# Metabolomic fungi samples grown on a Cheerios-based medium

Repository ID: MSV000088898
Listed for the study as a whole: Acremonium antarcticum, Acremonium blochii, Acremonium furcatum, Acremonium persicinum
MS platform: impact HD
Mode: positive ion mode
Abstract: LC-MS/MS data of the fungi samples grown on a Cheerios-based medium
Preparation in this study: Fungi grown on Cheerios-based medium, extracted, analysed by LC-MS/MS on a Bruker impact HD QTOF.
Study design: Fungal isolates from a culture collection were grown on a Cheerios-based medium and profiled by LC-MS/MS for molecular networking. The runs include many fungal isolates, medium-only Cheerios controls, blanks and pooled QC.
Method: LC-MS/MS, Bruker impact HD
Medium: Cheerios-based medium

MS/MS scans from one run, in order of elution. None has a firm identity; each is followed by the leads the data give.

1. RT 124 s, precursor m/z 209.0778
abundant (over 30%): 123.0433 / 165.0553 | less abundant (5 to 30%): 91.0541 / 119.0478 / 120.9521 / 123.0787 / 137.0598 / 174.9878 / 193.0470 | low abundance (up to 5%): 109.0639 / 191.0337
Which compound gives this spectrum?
No confident match or formula.

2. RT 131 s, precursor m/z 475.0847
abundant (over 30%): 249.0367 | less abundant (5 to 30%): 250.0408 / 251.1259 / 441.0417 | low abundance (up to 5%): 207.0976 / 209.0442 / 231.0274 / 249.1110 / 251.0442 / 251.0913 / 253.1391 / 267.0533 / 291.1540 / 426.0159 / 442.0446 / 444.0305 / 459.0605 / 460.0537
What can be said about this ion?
Tentative formulas, best first: C18H23N2O9S2+ (score 0.10, explains 90%).

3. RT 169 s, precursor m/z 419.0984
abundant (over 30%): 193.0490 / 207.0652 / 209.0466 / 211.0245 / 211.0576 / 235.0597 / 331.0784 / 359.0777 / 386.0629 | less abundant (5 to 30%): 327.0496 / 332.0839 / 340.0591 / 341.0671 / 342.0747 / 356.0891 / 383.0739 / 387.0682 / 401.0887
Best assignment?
Ion formula probably C20H19O10+. A better scan would help confirm this. (p = 0.78).
Peak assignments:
386.0629 C19H14O9+•
383.0739 C20H15O8+ loss of 2 H2O
356.0891 C19H16O7+•
331.0784 C17H15O7+ loss of C3H4O3
327.0496 C17H11O7+ loss of C3H8O3
235.0597 C12H11O5+
207.0652 C11H11O4+
193.0490 C10H9O4+
